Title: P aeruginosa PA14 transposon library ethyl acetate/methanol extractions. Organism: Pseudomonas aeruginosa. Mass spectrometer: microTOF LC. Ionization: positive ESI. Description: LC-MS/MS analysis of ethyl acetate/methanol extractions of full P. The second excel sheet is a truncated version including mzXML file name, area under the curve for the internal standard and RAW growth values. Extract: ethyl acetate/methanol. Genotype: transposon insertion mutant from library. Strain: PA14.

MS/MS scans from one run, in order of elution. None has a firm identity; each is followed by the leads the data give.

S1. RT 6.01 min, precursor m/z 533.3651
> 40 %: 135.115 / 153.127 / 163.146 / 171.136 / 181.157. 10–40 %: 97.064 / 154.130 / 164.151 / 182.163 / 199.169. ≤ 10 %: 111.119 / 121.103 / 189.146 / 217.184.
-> Tentatively CCCCCCCCCC(CC(=O)OC(CCCCCCC)CC(=O)O)OC1OC(C)C(O)C(O)C1O or a related isomer (C28H52O9, [M+H]+). Likely class: Fatty Acyls.
Ranked candidates for C28H52O9 [M+H]+: 0.26 CCCCCCCCCC(CC(=O)OC(CCCCCCC)CC(=O)O)OC1OC(C)C(O)C(O)C1O; 0.18 CCCCCCCCCC(CC(=O)O)OC(=O)CC(CCCCCCC)OC1OC(C)C(O)C(O)C1O; 0.56 none of these

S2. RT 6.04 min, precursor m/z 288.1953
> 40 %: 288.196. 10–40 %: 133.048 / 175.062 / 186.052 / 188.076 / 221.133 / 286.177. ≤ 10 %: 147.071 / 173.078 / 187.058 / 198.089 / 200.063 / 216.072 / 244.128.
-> Ion formula probably C18H26NO2+. A better scan would help confirm this.

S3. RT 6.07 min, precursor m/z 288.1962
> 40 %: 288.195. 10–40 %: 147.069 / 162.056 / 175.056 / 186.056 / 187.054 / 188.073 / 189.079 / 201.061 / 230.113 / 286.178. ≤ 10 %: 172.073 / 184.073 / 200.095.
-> Ion formula probably C18H26NO2+. A better scan would help confirm this.

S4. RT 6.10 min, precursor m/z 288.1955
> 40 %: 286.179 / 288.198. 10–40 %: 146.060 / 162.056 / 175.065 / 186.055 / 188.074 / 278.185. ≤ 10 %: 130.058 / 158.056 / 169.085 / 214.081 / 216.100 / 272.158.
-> Main product ions: 216.100 C13H14NO2+, 162.056 C9H8NO2+, 146.060 C9H8NO+. Ion formula probably C18H26NO2+.

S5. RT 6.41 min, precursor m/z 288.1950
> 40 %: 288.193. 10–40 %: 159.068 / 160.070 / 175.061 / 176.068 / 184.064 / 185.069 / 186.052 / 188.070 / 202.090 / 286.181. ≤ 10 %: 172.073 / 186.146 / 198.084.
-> Ion formula probably C18H26NO2+.

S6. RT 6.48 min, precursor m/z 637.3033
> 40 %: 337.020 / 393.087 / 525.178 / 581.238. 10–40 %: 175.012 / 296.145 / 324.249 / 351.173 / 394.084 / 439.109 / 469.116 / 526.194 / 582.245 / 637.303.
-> Losses from the precursor: C4H8 to 581.238. Fragments: 581.238 C29H43O8P2+, 525.178 C25H35O8P2+, 393.087 C15H23O8P2+. Ion formula probably C33H51O8P2+.
Ranked candidates for C33H50O8P2 [M+H]+: 0.47 CC(C)(C)c1ccc(OP2(=O)OCC3(CO2)COP(=O)(Oc2ccc(C(C)(C)C)cc2C(C)(C)C)OC3)c(C(C)(C)C)c1; 0.53 none of these

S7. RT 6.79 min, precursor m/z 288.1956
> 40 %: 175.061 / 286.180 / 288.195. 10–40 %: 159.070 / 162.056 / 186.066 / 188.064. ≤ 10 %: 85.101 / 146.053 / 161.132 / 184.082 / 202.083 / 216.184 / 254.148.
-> Peaks explained: 162.056 C9H8NO2+, 161.132 C12H17+. Ion formula probably C18H26NO2+.

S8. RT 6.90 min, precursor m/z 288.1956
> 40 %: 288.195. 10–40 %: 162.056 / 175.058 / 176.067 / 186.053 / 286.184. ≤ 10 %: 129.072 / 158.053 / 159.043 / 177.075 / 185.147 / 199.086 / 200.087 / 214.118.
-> Fragments: 162.056 C9H8NO2+, 159.043 C10H7O2+. Ion formula probably C18H26NO2+.

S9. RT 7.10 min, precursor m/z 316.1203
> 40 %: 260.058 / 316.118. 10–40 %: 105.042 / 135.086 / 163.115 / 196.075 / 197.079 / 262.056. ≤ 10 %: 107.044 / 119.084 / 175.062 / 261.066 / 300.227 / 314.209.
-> Losses from the precursor: C4H8 to 260.058. [M+H]+ of C17H18ClN3O; best candidate, uncertain: Bumetrizole, Cc1cc(-n2nc3ccc(Cl)cc3n2)c(O)c(C(C)(C)C)c1.
Ranked candidates for C17H18ClN3O [M+H]+: 0.56 Bumetrizole, Cc1cc(-n2nc3ccc(Cl)cc3n2)c(O)c(C(C)(C)C)c1; 0.44 none of these

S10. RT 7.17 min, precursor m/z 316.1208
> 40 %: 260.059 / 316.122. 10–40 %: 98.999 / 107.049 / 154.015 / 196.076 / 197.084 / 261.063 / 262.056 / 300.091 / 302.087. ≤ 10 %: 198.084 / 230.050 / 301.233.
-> Losses from the precursor: C4H8 to 260.059. Fragments: 300.091 C16H15ClN3O+, 260.059 C13H11ClN3O+, 197.084 C10H14ClN2+, 107.049 C7H7O+. [M+H]+ of C17H18ClN3O, probably Bumetrizole, Cc1cc(-n2nc3ccc(Cl)cc3n2)c(O)c(C(C)(C)C)c1. Likely class: Azoles.
Ranked candidates for C17H18ClN3O [M+H]+: 0.84 Bumetrizole, Cc1cc(-n2nc3ccc(Cl)cc3n2)c(O)c(C(C)(C)C)c1; 0.16 none of these

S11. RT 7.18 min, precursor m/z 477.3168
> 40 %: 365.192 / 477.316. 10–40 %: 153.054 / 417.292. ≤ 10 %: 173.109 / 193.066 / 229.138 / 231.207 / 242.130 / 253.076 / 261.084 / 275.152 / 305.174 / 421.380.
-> Losses from the precursor: C2H4O2 to 417.292. Ion C26H46NaO6+, likely [M+Na]+ of C26H46O6; structure open. A better scan would help confirm this.

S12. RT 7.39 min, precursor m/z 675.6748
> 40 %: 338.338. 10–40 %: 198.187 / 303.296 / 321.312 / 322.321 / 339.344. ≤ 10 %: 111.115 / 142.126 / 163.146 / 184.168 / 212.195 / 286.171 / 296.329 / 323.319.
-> Ion formula probably C44H87N2O2+. A better scan would help confirm this.

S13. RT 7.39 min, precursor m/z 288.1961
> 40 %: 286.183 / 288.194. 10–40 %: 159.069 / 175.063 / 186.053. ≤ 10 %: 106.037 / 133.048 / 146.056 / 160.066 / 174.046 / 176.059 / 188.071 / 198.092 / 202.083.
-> Ion formula probably C18H26NO2+. A better scan would help confirm this.

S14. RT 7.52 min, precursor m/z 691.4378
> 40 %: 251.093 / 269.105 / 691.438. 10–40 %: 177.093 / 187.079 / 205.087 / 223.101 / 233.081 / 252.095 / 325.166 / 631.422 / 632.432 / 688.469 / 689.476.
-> Assigned ions: 325.166 C17H25O6+, 269.105 C13H17O6+, 251.093 C13H15O5+. Ion formula probably C37H64NaO10+.

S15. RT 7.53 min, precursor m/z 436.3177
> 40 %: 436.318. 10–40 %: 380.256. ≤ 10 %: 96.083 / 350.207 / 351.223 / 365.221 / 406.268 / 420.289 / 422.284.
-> Losses from the precursor: C4H8 to 380.256. Ion formula probably C24H42N3O4+.

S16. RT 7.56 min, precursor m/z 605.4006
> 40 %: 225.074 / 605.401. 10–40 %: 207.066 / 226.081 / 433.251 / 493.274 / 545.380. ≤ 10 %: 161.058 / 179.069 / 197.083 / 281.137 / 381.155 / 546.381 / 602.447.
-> Losses from the precursor: C2H4O2 to 545.380. Fragments: 493.274 C25H42NaO8+, 433.251 C23H38NaO6+, 381.155 C17H26NaO8+, 207.066 C11H11O4+. Ion formula probably C33H58NaO8+.

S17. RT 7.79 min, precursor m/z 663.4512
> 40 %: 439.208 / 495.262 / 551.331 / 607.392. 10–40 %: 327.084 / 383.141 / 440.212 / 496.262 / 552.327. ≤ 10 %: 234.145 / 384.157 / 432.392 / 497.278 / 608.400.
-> [M+H]+ of C42H63O4P, probably Tris(2,4-di-tert-butylphenyl)phosphate, CC(C)(C)c1ccc(OP(=O)(Oc2ccc(C(C)(C)C)cc2C(C)(C)C)Oc2ccc(C(C)(C)C)cc2C(C)(C)C)c(C(C)(C)C)c1. Likely class: Organic phosphoric acids and derivatives.
Ranked candidates for C42H63O4P [M+H]+: 0.83 Tris(2,4-di-tert-butylphenyl)phosphate, CC(C)(C)c1ccc(OP(=O)(Oc2ccc(C(C)(C)C)cc2C(C)(C)C)Oc2ccc(C(C)(C)C)cc2C(C)(C)C)c(C(C)(C)C)c1; 0.17 none of these

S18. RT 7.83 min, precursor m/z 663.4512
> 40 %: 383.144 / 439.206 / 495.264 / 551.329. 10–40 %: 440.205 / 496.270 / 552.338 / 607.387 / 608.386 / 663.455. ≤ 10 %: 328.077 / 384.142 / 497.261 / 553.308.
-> Losses from the precursor: C4H8 to 607.387. [M+H]+ of C42H63O4P, probably Tris(2,4-di-tert-butylphenyl)phosphate, CC(C)(C)c1ccc(OP(=O)(Oc2ccc(C(C)(C)C)cc2C(C)(C)C)Oc2ccc(C(C)(C)C)cc2C(C)(C)C)c(C(C)(C)C)c1. Likely class: Organic phosphoric acids and derivatives.
Ranked candidates for C42H63O4P [M+H]+: 0.83 Tris(2,4-di-tert-butylphenyl)phosphate, CC(C)(C)c1ccc(OP(=O)(Oc2ccc(C(C)(C)C)cc2C(C)(C)C)Oc2ccc(C(C)(C)C)cc2C(C)(C)C)c(C(C)(C)C)c1; 0.17 none of these

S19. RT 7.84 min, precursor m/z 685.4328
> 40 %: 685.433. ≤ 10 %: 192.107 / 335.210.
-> [M+Na]+ of C42H63O4P, probably Tris(2,4-di-tert-butylphenyl)phosphate, CC(C)(C)c1ccc(OP(=O)(Oc2ccc(C(C)(C)C)cc2C(C)(C)C)Oc2ccc(C(C)(C)C)cc2C(C)(C)C)c(C(C)(C)C)c1. Likely class: Organic phosphoric acids and derivatives. Another ion of the same compound would help confirm this.

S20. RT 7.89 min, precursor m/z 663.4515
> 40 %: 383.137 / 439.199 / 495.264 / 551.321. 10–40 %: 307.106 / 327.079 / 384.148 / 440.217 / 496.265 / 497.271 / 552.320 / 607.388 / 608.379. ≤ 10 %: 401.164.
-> Losses from the precursor: C4H8 to 607.388. [M+H]+ of C42H63O4P; best candidate, uncertain: Tris(2,4-di-tert-butylphenyl)phosphate, CC(C)(C)c1ccc(OP(=O)(Oc2ccc(C(C)(C)C)cc2C(C)(C)C)Oc2ccc(C(C)(C)C)cc2C(C)(C)C)c(C(C)(C)C)c1. Likely class: Organic phosphoric acids and derivatives.
Ranked candidates for C42H63O4P [M+H]+: 0.60 Tris(2,4-di-tert-butylphenyl)phosphate, CC(C)(C)c1ccc(OP(=O)(Oc2ccc(C(C)(C)C)cc2C(C)(C)C)Oc2ccc(C(C)(C)C)cc2C(C)(C)C)c(C(C)(C)C)c1; 0.40 none of these

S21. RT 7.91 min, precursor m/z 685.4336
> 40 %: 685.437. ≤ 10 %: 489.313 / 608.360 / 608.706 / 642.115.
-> Ion formula C42H63NaO4P+; adduct and structure open. Another ion of the same compound would help confirm this.

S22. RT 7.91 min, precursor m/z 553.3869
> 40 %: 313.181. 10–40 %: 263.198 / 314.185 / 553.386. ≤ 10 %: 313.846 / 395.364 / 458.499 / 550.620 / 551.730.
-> Ion formula probably C30H58NaO5S+. A better scan would help confirm this.
Ranked candidates for C30H58O5S [M+Na]+: 0.24 Didodecyl 3,3'-sulphinylbispropionate, CCCCCCCCCCCCOC(=O)CC[S+]([O-])CCC(=O)OCCCCCCCCCCCC; 0.76 none of these

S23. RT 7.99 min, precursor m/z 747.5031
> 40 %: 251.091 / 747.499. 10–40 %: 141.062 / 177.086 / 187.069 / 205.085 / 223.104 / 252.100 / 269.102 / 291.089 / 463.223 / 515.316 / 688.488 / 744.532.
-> Ion formula probably C43H71O10+. A better scan would help confirm this.

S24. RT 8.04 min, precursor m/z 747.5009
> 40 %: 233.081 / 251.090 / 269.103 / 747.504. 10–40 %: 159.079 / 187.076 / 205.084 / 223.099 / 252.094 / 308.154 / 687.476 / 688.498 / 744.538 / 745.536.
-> Losses from the precursor: C2H4O2 to 687.476. Ion formula probably C43H71O10+. A better scan would help confirm this.

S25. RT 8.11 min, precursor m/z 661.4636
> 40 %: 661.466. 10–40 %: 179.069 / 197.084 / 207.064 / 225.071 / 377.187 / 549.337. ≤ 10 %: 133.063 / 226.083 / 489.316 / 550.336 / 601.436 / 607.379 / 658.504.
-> Losses from the precursor: C2H4O2 to 601.436. Fragments: 549.337 C29H50NaO8+, 489.316 C27H46NaO6+. Ion formula probably C37H66NaO8+.

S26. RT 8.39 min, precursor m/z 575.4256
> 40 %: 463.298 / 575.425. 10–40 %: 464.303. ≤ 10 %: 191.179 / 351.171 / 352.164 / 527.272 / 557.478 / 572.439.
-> Ion formula probably C33H60NaO6+. A better scan would help confirm this.
Ranked candidates for C33H60O6 [M+Na]+: 0.19 tris(2-ethylhexyl) cyclohexane-1,2,4-tricarboxylate, CCCCC(CC)COC(=O)C1CCC(C(=O)OCC(CC)CCCC)C(C(=O)OCC(CC)CCCC)C1; 0.06 tris(2-ethylhexyl) cyclohexane-1,3,5-tricarboxylate, CCCCC(CC)COC(=O)C1CC(C(=O)OCC(CC)CCCC)CC(C(=O)OCC(CC)CCCC)C1; 0.75 none of these
